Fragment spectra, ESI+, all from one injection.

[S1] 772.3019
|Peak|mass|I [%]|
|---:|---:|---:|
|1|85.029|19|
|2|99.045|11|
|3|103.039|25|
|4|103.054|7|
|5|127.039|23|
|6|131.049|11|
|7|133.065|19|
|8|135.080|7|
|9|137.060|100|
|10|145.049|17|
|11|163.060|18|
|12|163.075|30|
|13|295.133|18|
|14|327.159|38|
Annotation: C35H50NO18+; most likely C35H46O18 as [M+NH4]+. No structure assigned. Confidence 0.80. CE 27.5.
Peak formulas, by exact mass: m/z 85.029 C4H5O2+ | m/z 99.045 C5H7O2+ | m/z 103.039 C4H7O3+ | m/z 103.054 C8H7+ | m/z 127.039 C6H7O3+ | m/z 131.049 C9H7O+ | m/z 133.065 C9H9O+ | m/z 135.080 C9H11O+ | m/z 137.060 C8H9O2+ | m/z 145.049 C6H9O4+ | m/z 163.060 C6H11O5+ | m/z 163.075 C10H11O2+ | m/z 295.133 C19H19O3+ | m/z 327.159 C20H23O4+

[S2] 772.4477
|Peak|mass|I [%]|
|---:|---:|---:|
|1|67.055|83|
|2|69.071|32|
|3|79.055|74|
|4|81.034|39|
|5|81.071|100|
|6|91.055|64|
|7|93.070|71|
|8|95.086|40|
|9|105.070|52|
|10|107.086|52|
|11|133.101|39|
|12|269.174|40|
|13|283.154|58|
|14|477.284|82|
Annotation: C39H66NO14+; most likely C39H62O14 as [M+NH4]+. No structure assigned. Confidence 0.81. CE 27.5.
Peak formulas, by exact mass: m/z 67.055 C5H7+ | m/z 69.071 C5H9+ | m/z 79.055 C6H7+ | m/z 81.034 C5H5O+ | m/z 81.071 C6H9+ | m/z 91.055 C7H7+ | m/z 93.070 C7H9+ | m/z 95.086 C7H11+ | m/z 105.070 C8H9+ | m/z 107.086 C8H11+ | m/z 133.101 C10H13+ | m/z 269.174 C15H25O4+ | m/z 283.154 C15H23O5+ | m/z 477.284 C27H41O7+

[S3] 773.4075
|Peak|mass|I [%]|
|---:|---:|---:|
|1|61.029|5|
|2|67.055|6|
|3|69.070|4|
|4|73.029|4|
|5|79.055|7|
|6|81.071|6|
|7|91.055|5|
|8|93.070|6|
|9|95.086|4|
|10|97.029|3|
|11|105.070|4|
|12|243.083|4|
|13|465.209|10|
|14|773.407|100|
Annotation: Ion formula probably C40H62NaO13+. Confidence 0.57. CE 27.5.
Candidates for C40H62O13 [M+Na]+, with the chance of each: C=C1CC2CCC(O)C=CC(O)C3OC4CCC(CC(=O)CC5C(CC6OC(CCC1O2)CC(C)C6=C)OC(CC(O)CO)C5OC)OC4C(O)C3O: 0.18 | C=C1CC2CCC(=O)CC3OC4C(O)CC(CCC(O)CC(=O)CC5C(CC6OC(CCC1O2)CC(C)C6=C)OC(CC(O)CO)C5OC)OC4C3O: 0.06 | other: 0.76
Peak formulas, by exact mass: m/z 61.029 C2H5O2+ | m/z 67.055 C5H7+ | m/z 69.070 C5H9+ | m/z 73.029 C3H5O2+ | m/z 79.055 C6H7+ | m/z 81.071 C6H9+ | m/z 91.055 C7H7+ | m/z 93.070 C7H9+ | m/z 95.086 C7H11+ | m/z 97.029 C5H5O2+ | m/z 105.070 C8H9+ | m/z 243.083 C9H16NaO6+ | m/z 465.209 C22H34NaO9+ | m/z 773.407 C40H62NaO13+ (precursor)
